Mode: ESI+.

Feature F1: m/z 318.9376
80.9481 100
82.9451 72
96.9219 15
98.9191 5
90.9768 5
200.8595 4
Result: Reads as inorganic or metal-containing ion. (p = 0.80). Eluted at 0.6 min.

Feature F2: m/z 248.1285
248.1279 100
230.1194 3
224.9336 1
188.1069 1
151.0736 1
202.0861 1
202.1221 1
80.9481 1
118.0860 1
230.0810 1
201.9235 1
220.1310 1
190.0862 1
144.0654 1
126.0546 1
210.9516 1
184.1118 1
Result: Tentative composition C14H18NO3+. Eluted at 0.7 min.

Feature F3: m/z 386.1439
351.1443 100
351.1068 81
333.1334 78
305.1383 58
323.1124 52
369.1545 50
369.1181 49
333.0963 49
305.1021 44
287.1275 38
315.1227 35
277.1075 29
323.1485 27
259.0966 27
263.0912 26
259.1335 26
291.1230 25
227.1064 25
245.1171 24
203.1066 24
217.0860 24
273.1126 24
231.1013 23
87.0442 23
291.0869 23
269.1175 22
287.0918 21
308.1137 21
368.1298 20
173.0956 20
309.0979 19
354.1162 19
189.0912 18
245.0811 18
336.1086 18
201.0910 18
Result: The ion is C17H24NO9+. (p = 1.00). Eluted at 4.1 min.
Peak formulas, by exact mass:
  87.0442 C4H7O2+
  173.0956 C12H13O+
  189.0912 C12H13O2+
  201.0910 C13H13O2+
  203.1066 C13H15O2+
  217.0860 C13H13O3+
  227.1064 C15H15O2+
  231.1013 C14H15O3+
  245.0811 C14H13O4+
  245.1171 C15H17O3+
  259.0966 C15H15O4+
  259.1335 C16H19O3+
  263.0912 C14H15O5+
  273.1126 C16H17O4+
  277.1075 C15H17O5+
  287.0918 C16H15O5+
  291.0869 C15H15O6+
  291.1230 C16H19O5+
  305.1021 C16H17O6+
  308.1137 C15H18NO6+
  309.0979 C15H17O7+
  323.1124 C16H19O7+
  333.0963 C17H17O7+
  336.1086 C16H18NO7+
  351.1068 C17H19O8+
  369.1181 C17H21O9+

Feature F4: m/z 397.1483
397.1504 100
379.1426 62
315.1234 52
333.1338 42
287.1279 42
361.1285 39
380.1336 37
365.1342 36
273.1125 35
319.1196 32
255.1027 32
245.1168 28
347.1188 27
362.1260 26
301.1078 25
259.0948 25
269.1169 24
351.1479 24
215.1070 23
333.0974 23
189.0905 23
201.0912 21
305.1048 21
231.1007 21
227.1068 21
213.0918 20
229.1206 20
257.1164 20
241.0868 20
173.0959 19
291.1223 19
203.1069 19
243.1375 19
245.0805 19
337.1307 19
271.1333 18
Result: C19H25O9+; most likely C19H24O9 as [M+H]+. No structure assigned. (p = 0.95). Eluted at 4.2 min.
Peak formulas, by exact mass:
  173.0959 C12H13O+
  189.0905 C12H13O2+
  201.0912 C13H13O2+
  203.1069 C13H15O2+
  213.0918 C14H13O2+
  215.1070 C14H15O2+
  227.1068 C15H15O2+
  243.1375 C16H19O2+
  245.0805 C14H13O4+
  245.1168 C15H17O3+
  255.1027 C16H15O3+
  269.1169 C17H17O3+
  271.1333 C17H19O3+
  273.1125 C16H17O4+
  287.1279 C17H19O4+
  291.1223 C16H19O5+
  301.1078 C17H17O5+
  315.1234 C18H19O5+
  333.0974 C17H17O7+
  333.1338 C18H21O6+
  361.1285 C19H21O7+
  397.1504 C19H25O9+ precursor

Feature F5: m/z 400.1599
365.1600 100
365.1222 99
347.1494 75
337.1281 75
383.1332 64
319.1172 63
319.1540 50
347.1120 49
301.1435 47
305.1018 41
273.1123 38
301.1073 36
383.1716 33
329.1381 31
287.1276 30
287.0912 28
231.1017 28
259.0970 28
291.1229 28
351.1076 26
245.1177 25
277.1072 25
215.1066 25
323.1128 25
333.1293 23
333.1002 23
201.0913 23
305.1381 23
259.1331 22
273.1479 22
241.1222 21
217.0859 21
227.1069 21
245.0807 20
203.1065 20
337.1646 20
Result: C18H26NO9+; most likely C18H22O9 as [M+NH4]+. No structure assigned. (p = 0.99). Eluted at 4.8 min.
Peak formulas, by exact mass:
  201.0913 C13H13O2+
  203.1065 C13H15O2+
  215.1066 C14H15O2+
  217.0859 C13H13O3+
  227.1069 C15H15O2+
  231.1017 C14H15O3+
  241.1222 C16H17O2+
  245.1177 C15H17O3+
  259.0970 C15H15O4+
  259.1331 C16H19O3+
  273.1123 C16H17O4+
  273.1479 C17H21O3+
  277.1072 C15H17O5+
  287.0912 C16H15O5+
  287.1276 C17H19O4+
  291.1229 C16H19O5+
  301.1073 C17H17O5+
  305.1018 C16H17O6+
  305.1381 C17H21O5+
  319.1172 C17H19O6+
  323.1128 C16H19O7+
  337.1281 C17H21O7+
  347.1120 C18H19O7+
  351.1076 C17H19O8+
  365.1222 C18H21O8+
  383.1332 C18H23O9+

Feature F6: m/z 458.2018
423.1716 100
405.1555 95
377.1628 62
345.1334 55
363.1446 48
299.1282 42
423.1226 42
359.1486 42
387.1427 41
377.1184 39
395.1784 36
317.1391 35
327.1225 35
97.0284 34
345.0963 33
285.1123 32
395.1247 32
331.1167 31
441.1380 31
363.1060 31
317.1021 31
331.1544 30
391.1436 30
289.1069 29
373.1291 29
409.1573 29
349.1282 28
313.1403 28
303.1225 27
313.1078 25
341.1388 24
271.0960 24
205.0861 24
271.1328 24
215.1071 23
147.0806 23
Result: The ion is C21H32NO10+. (p = 0.99). Eluted at 5.0 min.
Peak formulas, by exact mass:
  97.0284 C5H5O2+
  147.0806 C10H11O+
  205.0861 C12H13O3+
  215.1071 C14H15O2+
  299.1282 C18H19O4+
  313.1078 C18H17O5+
  317.1391 C18H21O5+
  327.1225 C19H19O5+
  331.1167 C18H19O6+
  331.1544 C19H23O5+
  341.1388 C20H21O5+
  345.0963 C18H17O7+
  345.1334 C19H21O6+
  349.1282 C18H21O7+
  359.1486 C20H23O6+
  363.1446 C19H23O7+
  373.1291 C20H21O7+
  387.1427 C21H23O7+
  405.1555 C21H25O8+

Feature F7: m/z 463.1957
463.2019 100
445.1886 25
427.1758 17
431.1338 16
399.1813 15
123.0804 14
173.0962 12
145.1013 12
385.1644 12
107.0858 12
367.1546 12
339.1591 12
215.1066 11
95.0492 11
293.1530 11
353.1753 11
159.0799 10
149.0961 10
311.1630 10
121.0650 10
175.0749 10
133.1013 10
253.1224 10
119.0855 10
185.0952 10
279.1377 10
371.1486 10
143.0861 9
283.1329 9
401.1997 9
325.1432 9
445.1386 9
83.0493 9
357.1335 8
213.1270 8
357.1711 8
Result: Tentative composition C24H31O9+. (p = 0.57). Eluted at 6.3 min.
Peak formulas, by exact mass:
  83.0493 C5H7O+
  95.0492 C6H7O+
  107.0858 C8H11+
  119.0855 C9H11+
  121.0650 C8H9O+
  123.0804 C8H11O+
  133.1013 C10H13+
  143.0861 C11H11+
  145.1013 C11H13+
  149.0961 C10H13O+
  159.0799 C11H11O+
  173.0962 C12H13O+
  175.0749 C11H11O2+
  185.0952 C13H13O+
  213.1270 C15H17O+
  215.1066 C14H15O2+
  253.1224 C17H17O2+
  279.1377 C19H19O2+
  283.1329 C18H19O3+
  293.1530 C20H21O2+
  325.1432 C20H21O4+
  339.1591 C21H23O4+
  353.1753 C22H25O4+
  357.1335 C20H21O6+
  357.1711 C21H25O5+
  367.1546 C22H23O5+
  371.1486 C21H23O6+
  385.1644 C22H25O6+
  399.1813 C23H27O6+
  427.1758 C24H27O7+
  463.2019 C24H31O9+ precursor

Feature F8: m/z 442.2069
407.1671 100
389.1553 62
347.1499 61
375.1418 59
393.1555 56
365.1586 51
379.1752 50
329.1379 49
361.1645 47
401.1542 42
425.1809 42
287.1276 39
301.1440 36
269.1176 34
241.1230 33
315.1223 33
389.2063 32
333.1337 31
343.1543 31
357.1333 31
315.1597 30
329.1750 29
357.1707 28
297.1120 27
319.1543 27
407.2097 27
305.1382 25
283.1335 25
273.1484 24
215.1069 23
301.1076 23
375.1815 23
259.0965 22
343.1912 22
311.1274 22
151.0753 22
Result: C21H32NO9+; most likely C21H28O9 as [M+NH4]+. No structure assigned. (p = 0.94). Eluted at 6.8 min.
Peak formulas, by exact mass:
  151.0753 C9H11O2+
  215.1069 C14H15O2+
  241.1230 C16H17O2+
  273.1484 C17H21O3+
  283.1335 C18H19O3+
  297.1120 C18H17O4+
  301.1440 C18H21O4+
  305.1382 C17H21O5+
  311.1274 C19H19O4+
  315.1223 C18H19O5+
  315.1597 C19H23O4+
  319.1543 C18H23O5+
  329.1379 C19H21O5+
  329.1750 C20H25O4+
  333.1337 C18H21O6+
  343.1543 C20H23O5+
  347.1499 C19H23O6+
  357.1333 C20H21O6+
  361.1645 C20H25O6+
  365.1586 C19H25O7+
  379.1752 C20H27O7+
  393.1555 C20H25O8+
  425.1809 C21H29O9+

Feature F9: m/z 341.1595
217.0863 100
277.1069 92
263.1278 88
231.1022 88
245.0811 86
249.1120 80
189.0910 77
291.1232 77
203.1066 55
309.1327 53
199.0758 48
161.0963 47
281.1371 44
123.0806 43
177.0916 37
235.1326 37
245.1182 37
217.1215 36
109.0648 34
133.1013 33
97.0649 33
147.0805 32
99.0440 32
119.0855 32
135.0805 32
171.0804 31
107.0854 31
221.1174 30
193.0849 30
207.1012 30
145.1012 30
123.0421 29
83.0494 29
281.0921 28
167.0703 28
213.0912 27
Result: C17H25O7+; most likely C17H24O7 as [M+H]+. No structure assigned. (p = 0.92). Eluted at 7.3 min.
Peak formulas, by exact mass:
  83.0494 C5H7O+
  97.0649 C6H9O+
  99.0440 C5H7O2+
  107.0854 C8H11+
  109.0648 C7H9O+
  119.0855 C9H11+
  123.0806 C8H11O+
  133.1013 C10H13+
  135.0805 C9H11O+
  145.1012 C11H13+
  147.0805 C10H11O+
  161.0963 C11H13O+
  167.0703 C9H11O3+
  171.0804 C12H11O+
  177.0916 C11H13O2+
  189.0910 C12H13O2+
  203.1066 C13H15O2+
  207.1012 C12H15O3+
  213.0912 C14H13O2+
  217.1215 C14H17O2+
  221.1174 C13H17O3+
  231.1022 C14H15O3+
  235.1326 C14H19O3+
  245.0811 C14H13O4+
  245.1182 C15H17O3+
  249.1120 C14H17O4+
  263.1278 C15H19O4+
  277.1069 C15H17O5+
  291.1232 C16H19O5+
  309.1327 C16H21O6+

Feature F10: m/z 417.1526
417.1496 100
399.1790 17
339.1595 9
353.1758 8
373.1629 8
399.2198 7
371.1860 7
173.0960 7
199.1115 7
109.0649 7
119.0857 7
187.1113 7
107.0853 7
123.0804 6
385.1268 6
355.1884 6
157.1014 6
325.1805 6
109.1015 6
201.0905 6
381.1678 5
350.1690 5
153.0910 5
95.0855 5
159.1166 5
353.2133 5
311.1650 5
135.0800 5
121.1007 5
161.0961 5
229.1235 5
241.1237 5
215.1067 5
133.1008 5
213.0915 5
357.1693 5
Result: Losses from the precursor: CH4O to 385.1268, CO2 to 373.1629. Small ions: 159.1166 C12H15+, 157.1014 C12H13+, 135.0800 C9H11O+, 133.1008 C10H13+, 123.0804 C8H11O+, 119.0857 C9H11+, 109.1015 C8H13+, 109.0649 C7H9O+, 107.0853 C8H11+, 95.0855 C7H11+. Eluted at 7.5 min.

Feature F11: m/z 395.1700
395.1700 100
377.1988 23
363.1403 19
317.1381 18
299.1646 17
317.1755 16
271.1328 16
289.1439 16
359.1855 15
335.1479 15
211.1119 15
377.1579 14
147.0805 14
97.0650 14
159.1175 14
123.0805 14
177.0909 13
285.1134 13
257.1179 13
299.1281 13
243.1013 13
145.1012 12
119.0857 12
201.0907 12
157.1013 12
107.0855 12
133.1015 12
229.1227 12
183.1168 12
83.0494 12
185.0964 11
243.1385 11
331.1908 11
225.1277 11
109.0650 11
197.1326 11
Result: Tentative composition C20H27O8+. (p = 0.90). Eluted at 7.6 min.
Peak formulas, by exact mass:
  83.0494 C5H7O+
  97.0650 C6H9O+
  107.0855 C8H11+
  109.0650 C7H9O+
  119.0857 C9H11+
  123.0805 C8H11O+
  133.1015 C10H13+
  145.1012 C11H13+
  147.0805 C10H11O+
  157.1013 C12H13+
  159.1175 C12H15+
  177.0909 C11H13O2+
  183.1168 C14H15+
  185.0964 C13H13O+
  197.1326 C15H17+
  201.0907 C13H13O2+
  211.1119 C15H15O+
  225.1277 C16H17O+
  229.1227 C15H17O2+
  243.1013 C15H15O3+
  243.1385 C16H19O2+
  257.1179 C16H17O3+
  271.1328 C17H19O3+
  289.1439 C17H21O4+
  299.1281 C18H19O4+
  299.1646 C19H23O3+
  317.1381 C18H21O5+
  317.1755 C19H25O4+
  335.1479 C18H23O6+
  395.1700 C20H27O8+ precursor

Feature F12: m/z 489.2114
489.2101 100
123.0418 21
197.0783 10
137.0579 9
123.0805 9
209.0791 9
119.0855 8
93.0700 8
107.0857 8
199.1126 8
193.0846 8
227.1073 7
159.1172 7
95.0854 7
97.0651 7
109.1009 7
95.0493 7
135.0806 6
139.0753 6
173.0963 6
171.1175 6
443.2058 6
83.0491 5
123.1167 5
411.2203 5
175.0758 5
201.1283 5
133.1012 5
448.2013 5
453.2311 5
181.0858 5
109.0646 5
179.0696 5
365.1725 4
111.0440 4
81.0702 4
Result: Losses from the precursor: CH2O2 to 443.2058. Small ions: 171.1175 C13H15+, 159.1172 C12H15+, 135.0806 C9H11O+, 133.1012 C10H13+, 123.1167 C9H15+, 123.0805 C8H11O+, 119.0855 C9H11+, 111.0440 C6H7O2+, 109.1009 C8H13+, 109.0646 C7H9O+, 107.0857 C8H11+, 97.0651 C6H9O+, 95.0854 C7H11+, 95.0493 C6H7O+, 93.0700 C7H9+, 83.0491 C5H7O+, 81.0702 C6H9+. Eluted at 7.9 min.

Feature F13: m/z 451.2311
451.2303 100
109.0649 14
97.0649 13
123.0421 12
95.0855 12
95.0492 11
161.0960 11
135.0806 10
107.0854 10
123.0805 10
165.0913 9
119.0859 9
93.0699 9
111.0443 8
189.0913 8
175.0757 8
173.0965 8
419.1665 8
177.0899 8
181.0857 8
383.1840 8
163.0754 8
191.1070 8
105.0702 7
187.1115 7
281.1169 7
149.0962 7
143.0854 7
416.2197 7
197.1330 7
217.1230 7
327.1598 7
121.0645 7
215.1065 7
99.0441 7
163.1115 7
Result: Tentative composition C22H36NaO8+. Another ion of the same compound would help confirm this. (p = 0.65). Eluted at 8.3 min.
Peak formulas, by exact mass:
  93.0699 C7H9+
  95.0492 C6H7O+
  95.0855 C7H11+
  97.0649 C6H9O+
  99.0441 C5H7O2+
  105.0702 C8H9+
  107.0854 C8H11+
  109.0649 C7H9O+
  111.0443 C6H7O2+
  119.0859 C9H11+
  121.0645 C8H9O+
  123.0421 C5H8NaO2+
  123.0805 C8H11O+
  135.0806 C9H11O+
  143.0854 C11H11+
  149.0962 C10H13O+
  161.0960 C11H13O+
  163.0754 C10H11O2+
  163.1115 C11H15O+
  165.0913 C10H13O2+
  173.0965 C12H13O+
  175.0757 C11H11O2+
  181.0857 C10H13O3+
  187.1115 C13H15O+
  189.0913 C12H13O2+
  191.1070 C12H15O2+
  197.1330 C15H17+
  215.1065 C14H15O2+
  217.1230 C14H17O2+
  327.1598 C20H23O4+
  451.2303 C22H36NaO8+ precursor

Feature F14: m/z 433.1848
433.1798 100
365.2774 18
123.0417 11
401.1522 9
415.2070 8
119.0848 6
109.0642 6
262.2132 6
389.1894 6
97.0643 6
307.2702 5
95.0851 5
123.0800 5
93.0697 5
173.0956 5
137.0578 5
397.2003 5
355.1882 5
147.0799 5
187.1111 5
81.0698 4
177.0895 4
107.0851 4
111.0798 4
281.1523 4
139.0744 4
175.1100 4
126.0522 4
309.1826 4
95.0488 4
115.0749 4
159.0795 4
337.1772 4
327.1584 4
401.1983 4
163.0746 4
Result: Small ions: 107.0851 C8H11+, 95.0851 C7H11+, 95.0488 C6H7O+, 93.0697 C7H9+, 81.0698 C6H9+. Eluted at 8.6 min.

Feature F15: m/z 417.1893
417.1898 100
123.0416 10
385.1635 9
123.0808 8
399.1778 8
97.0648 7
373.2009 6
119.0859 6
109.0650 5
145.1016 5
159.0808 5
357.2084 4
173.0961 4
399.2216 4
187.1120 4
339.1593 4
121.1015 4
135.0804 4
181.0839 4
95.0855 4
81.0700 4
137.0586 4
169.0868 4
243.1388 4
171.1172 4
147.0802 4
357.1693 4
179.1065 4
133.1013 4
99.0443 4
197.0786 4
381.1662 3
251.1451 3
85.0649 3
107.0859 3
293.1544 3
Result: Tentative composition C21H30NaO7+. Another ion of the same compound would help confirm this. (p = 0.76). Eluted at 8.7 min.
Peak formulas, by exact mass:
  81.0700 C6H9+
  85.0649 C5H9O+
  95.0855 C7H11+
  97.0648 C6H9O+
  99.0443 C5H7O2+
  107.0859 C8H11+
  109.0650 C7H9O+
  119.0859 C9H11+
  121.1015 C9H13+
  123.0416 C5H8NaO2+
  123.0808 C8H11O+
  133.1013 C10H13+
  135.0804 C9H11O+
  145.1016 C11H13+
  147.0802 C10H11O+
  159.0808 C11H11O+
  169.0868 C9H13O3+
  171.1172 C13H15+
  173.0961 C12H13O+
  179.1065 C11H15O2+
  181.0839 C8H14NaO3+
  187.1120 C13H15O+
  197.0786 C8H14NaO4+
  243.1388 C16H19O2+
  293.1544 C20H21O2+
  339.1593 C21H23O4+
  357.1693 C21H25O5+
  385.1635 C20H26NaO6+
  399.1778 C21H28NaO6+
  417.1898 C21H30NaO7+ precursor

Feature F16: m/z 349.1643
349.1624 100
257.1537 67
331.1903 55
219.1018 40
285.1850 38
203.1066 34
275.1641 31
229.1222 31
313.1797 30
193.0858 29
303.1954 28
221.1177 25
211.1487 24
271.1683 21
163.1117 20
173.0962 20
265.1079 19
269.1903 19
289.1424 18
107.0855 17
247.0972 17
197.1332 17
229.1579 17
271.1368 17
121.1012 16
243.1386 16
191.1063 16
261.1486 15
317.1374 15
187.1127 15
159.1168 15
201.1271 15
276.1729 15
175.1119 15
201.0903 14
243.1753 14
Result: Losses from the precursor: CH4O to 317.1374, C2H4O2 to 289.1424, C2H2O3 to 275.1641, C6H10O4 to 203.1066. Small ions: 163.1117 C11H15O+, 159.1168 C12H15+, 121.1012 C9H13+, 107.0855 C8H11+. Eluted at 8.9 min.

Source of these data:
Source given for the study: environmental samples
MS platform: Q Exactive
This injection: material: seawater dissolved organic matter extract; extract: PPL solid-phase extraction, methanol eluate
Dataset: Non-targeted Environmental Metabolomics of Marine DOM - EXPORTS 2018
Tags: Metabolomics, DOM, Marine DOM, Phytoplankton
